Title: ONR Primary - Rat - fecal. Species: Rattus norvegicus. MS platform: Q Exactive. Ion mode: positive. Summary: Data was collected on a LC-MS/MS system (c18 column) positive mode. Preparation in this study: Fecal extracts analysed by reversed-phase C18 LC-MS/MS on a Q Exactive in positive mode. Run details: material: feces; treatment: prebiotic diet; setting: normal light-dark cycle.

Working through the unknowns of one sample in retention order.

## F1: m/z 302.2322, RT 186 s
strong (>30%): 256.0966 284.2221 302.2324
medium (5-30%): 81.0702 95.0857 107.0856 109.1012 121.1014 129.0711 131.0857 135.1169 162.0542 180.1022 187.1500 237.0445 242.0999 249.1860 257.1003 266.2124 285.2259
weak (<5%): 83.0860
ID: Best ion formula, uncertain: C16H32NO4+. Some main peaks are unassigned, so the spectrum may be mixed.

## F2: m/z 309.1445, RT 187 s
strong (>30%): 83.0856 [C6H11+] 126.0914 [C7H12NO+] 166.0863 [C9H12NO2+] 291.1702 309.1441 [C15H21N2O5+ (precursor)]
medium (5-30%): 55.0547 [C4H7+] 71.0858 [C5H11+] 99.0806 [C6H11O+] 139.0502 [C6H7N2O2+] 151.0753 [C9H11O2+] 291.1337 [C15H19N2O4+ (H2O lost)] 292.1727
ID: Best ion formula, uncertain: C15H21N2O5+. A better scan would help confirm this. Estimated probability 0.71.

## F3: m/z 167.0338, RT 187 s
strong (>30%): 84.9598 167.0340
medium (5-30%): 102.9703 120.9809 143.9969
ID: Reads as calcium adduct ion (CaC3H10N3ONa+). Estimated probability 0.67.

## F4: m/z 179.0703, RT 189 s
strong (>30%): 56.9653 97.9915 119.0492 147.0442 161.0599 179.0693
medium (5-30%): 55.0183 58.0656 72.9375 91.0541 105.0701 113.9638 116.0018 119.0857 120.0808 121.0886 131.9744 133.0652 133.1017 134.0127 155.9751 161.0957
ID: Neutral losses: H2O to 161.0599, CH4O to 147.0442, CH2O2 to 133.0652, C2H4O2 to 119.0492. Low-mass fragments fit 119.0857 C9H11+, 105.0701 C8H9+, 91.0541 C7H7+, 58.0656 C3H8N+, 55.0183 C3H3O+.

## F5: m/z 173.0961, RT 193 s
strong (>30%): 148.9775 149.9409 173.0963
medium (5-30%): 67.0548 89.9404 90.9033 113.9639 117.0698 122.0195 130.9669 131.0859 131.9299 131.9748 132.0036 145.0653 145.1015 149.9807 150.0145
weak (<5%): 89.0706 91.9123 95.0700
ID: The ion is C12H13O+. A better scan would help confirm this.

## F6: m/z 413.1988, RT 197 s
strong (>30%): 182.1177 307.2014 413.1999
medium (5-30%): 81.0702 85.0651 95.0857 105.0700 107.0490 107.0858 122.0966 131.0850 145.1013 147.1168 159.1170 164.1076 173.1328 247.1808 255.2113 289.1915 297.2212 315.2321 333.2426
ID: Neutral losses: SO3 to 333.2426. Low-mass fragments fit 173.1328 C13H17+, 164.1076 C10H14NO+, 159.1170 C12H15+, 147.1168 C11H15+, 145.1013 C11H13+, 131.0850 C10H11+, 122.0966 C8H12N+, 107.0858 C8H11+, 105.0700 C8H9+, 95.0857 C7H11+, 85.0651 C5H9O+, 81.0702 C6H9+.

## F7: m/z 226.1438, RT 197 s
strong (>30%): 194.1178 [C11H16NO2+ (CH4O lost)]
medium (5-30%): 97.1012 [C7H13+] 110.0711 124.1119 [C8H14N+] 138.1281 [C9H16N+ (C3H4O3 lost)] 152.1076 [C9H14NO+ (C3H6O2 lost)] 162.0077 166.1229 [C10H16NO+ (C2H4O2 lost)]
weak (<5%): 55.0547 [C4H7+] 90.9767 195.1214
ID: Ion C12H20NO3+, likely [M+H]+ of C12H19NO3; structure open. Estimated probability 0.86.

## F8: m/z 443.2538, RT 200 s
strong (>30%): 130.1227 [C7H16NO+] 206.1177 [C12H16NO2+] 295.2013 [C16H27N2O3+]
medium (5-30%): 107.0491 [C7H7O+] 116.1071 [C6H14NO+] 180.1019 [C10H14NO2+] 207.1209 277.1905 [C16H25N2O2+] 278.1732 443.2549 [C25H35N2O5+ (precursor)]
ID: Ion C25H35N2O5+, likely [M+H]+ of C25H34N2O5; structure open. Estimated probability 0.81.
Chance of each structure for C25H34N2O5 [M+H]+: O=C(CCc1ccc(O)cc1)NCCCN(CCCCO)C(=O)CCc1ccc(O)cc1 (in silico): 18%; something else: 82%

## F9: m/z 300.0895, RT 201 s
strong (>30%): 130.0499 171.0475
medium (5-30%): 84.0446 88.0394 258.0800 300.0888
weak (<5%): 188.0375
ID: Formula candidates: C13H18NO5S+, score 0.88. If C13H18NO5S+: fragments: 258.0800 C11H16NO4S+, 188.0375 C7H10NO3S+, 171.0475 C8H11O2S+, 130.0499 C5H8NO3+, 88.0394 C3H6NO2+, 84.0446 C4H6NO+. Neutral losses: C5H7NO3 to 171.0475.

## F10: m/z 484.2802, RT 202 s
strong (>30%): 206.1177 [C12H16NO2+] 318.2178 [C18H28N3O2+] 336.2282 [C18H30N3O3+]
medium (5-30%): 100.0759 [C5H10NO+] 107.0488 [C7H7O+] 114.0915 [C6H12NO+] 171.1495 [C9H19N2O+] 205.1335 [C12H17N2O+] 207.1208 277.1903 [C16H25N2O2+] 319.2037 359.1630 [C24H23O3+] 484.2823 [C27H38N3O5+ (precursor)]
ID: [M+H]+ of C27H37N3O5; best candidate, uncertain: CC(=O)NCCCCN(CCCNC(=O)CCc1ccc(O)cc1)C(=O)CCc1ccc(O)cc1. Likely class: Phenols. Estimated probability 0.66.
Chance of each structure for C27H37N3O5 [M+H]+: CC(=O)NCCCCN(CCCNC(=O)CCc1ccc(O)cc1)C(=O)CCc1ccc(O)cc1: 66%; something else: 34%

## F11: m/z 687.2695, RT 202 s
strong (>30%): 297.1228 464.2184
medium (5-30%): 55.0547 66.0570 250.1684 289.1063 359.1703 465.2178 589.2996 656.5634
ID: Formula candidates: C41H39N2O8+, score 0.09. Low-mass fragments fit 55.0547 C4H7+.

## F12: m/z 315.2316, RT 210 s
strong (>30%): 85.0649 [C5H9O+] 297.2203 [C21H29O+ (H2O lost)] 315.2319 [C21H31O2+ (precursor)]
medium (5-30%): 81.0702 [C6H9+] 93.0697 [C7H9+] 95.0856 [C7H11+] 105.0701 [C8H9+] 107.0856 [C8H11+] 121.1012 [C9H13+] 131.0856 [C10H11+] 135.1169 [C10H15+] 145.1009 [C11H13+] 147.0804 [C10H11O+] 157.1017 [C12H13+] 159.1166 [C12H15+] 171.1173 [C13H15+] 197.1330 [C15H17+] 215.1440 [C15H19O+] 223.1487 227.1438 [C16H19O+ (C5H12O lost)] 269.1895 [C19H25O+ (C2H6O lost)] 279.2107 [C21H27+ (2 H2O lost)]
ID: The ion is C21H31O2+. A better scan would help confirm this. Estimated probability 0.95.

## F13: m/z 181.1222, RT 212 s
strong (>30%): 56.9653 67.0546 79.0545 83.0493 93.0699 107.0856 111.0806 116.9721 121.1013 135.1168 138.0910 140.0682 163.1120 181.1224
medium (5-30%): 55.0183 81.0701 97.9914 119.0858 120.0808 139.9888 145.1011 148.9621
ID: Neutral losses: H2O to 163.1120, 2 H2O to 145.1011, CH2O2 to 135.1168, C2H4O2 to 121.1013. Low-mass fragments fit 163.1120 C11H15O+, 135.1168 C10H15+, 121.1013 C9H13+, 120.0808 C8H10N+, 119.0858 C9H11+, 111.0806 C7H11O+, 107.0856 C8H11+, 93.0699 C7H9+, 83.0493 C5H7O+, 81.0701 C6H9+, 79.0545 C6H7+, 67.0546 C5H7+, 55.0183 C3H3O+.

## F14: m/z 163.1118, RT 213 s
strong (>30%): 139.9822 163.1119 [C11H15O+ (precursor)]
medium (5-30%): 67.0546 [C5H7+ (C6H8O lost)] 76.0221 79.0547 [C6H7+ (C5H8O lost)] 80.9455 81.0703 [C6H9+ (C5H6O lost)] 93.0701 [C7H9+ (C4H6O lost)] 95.0493 [C6H7O+ (C5H8 lost)] 100.0248 105.0703 [C8H9+ (C3H6O lost)] 116.9667 117.0701 [C9H9+ (C2H6O lost)] 119.0862 [C9H11+ (C2H4O lost)] 121.0652 [C8H9O+ (C3H6 lost)] 121.1017 [C9H13+ (C2H2O lost)] 122.0275 135.0805 [C9H11O+ (C2H4 lost)] 135.1174 [C10H15+ (CO lost)] 136.0763 140.0300 145.1017 [C11H13+ (H2O lost)]
ID: The ion is C11H15O+. Estimated probability 1.00.

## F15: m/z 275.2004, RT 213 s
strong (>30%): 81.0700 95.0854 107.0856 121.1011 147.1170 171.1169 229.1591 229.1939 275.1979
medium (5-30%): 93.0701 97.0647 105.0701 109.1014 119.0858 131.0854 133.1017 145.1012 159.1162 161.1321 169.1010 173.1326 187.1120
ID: Neutral losses: C2H6O to 229.1591. Low-mass fragments fit 173.1326 C13H17+, 171.1169 C13H15+, 161.1321 C12H17+, 147.1170 C11H15+, 145.1012 C11H13+, 133.1017 C10H13+, 131.0854 C10H11+, 121.1011 C9H13+, 119.0858 C9H11+, 109.1014 C8H13+, 107.0856 C8H11+, 105.0701 C8H9+, 95.0854 C7H11+, 93.0701 C7H9+, 81.0700 C6H9+.

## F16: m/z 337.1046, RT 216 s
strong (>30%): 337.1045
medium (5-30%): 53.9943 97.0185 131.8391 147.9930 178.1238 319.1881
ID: The ion is C18H18NaO5+. This ion alone may not settle the call.

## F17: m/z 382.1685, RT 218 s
strong (>30%): 261.1485 [C16H21O3+]
medium (5-30%): 99.0441 [C5H7O2+] 215.1430 [C15H19O+] 243.1381 [C16H19O2+] 262.1515 382.1707 [C19H28NO5S+ (precursor)]
ID: Best ion formula, uncertain: C19H28NO5S+. Estimated probability 0.90.

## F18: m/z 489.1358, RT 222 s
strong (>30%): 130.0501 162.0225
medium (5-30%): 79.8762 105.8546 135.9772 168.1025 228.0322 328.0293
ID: Low-mass fragments fit 168.1025 C9H14NO2+, 130.0501 C5H8NO3+.

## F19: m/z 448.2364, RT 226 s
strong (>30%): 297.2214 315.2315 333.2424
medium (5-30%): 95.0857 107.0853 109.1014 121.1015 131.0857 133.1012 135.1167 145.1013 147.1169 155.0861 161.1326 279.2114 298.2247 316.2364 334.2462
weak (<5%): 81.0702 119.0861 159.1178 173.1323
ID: Ion C21H38NO7S+, likely [M+NH4]+ of C21H34O7S; structure open. Some main peaks are unassigned, so the spectrum may be mixed.

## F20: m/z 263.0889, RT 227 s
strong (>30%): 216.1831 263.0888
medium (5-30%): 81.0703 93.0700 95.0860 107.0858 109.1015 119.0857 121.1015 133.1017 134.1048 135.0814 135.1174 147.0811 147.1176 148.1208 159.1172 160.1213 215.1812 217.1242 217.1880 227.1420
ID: Best ion formula, uncertain: C12H16NaO5+.

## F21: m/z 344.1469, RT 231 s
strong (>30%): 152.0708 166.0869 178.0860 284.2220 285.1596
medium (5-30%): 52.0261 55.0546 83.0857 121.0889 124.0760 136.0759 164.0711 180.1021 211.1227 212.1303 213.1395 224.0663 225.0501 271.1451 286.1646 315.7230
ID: Low-mass fragments fit 166.0869 C9H12NO2+, 152.0708 C8H10NO2+, 136.0759 C8H10NO+, 124.0760 C7H10NO+, 83.0857 C6H11+, 55.0546 C4H7+.

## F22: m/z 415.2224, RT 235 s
strong (>30%): 272.1286 [C16H18NO3+]
medium (5-30%): 81.0704 [C6H9+] 83.0859 [C6H11+] 93.0702 [C7H9+] 95.0859 [C7H11+] 105.0704 [C8H9+] 107.0499 [C7H7O+] 107.0860 [C8H11+] 109.1015 [C8H13+] 119.0862 [C9H11+] 121.1016 [C9H13+] 126.0919 [C7H12NO+] 145.1017 [C11H13+] 157.1020 [C12H13+] 166.0869 [C9H12NO2+] 173.1329 [C13H17+] 211.1494 253.1954 [C19H25+] 273.1323 290.1407 397.3136 398.2349
ID: Best ion formula, uncertain: C23H31N2O5+. A better scan would help confirm this. Estimated probability 0.78.
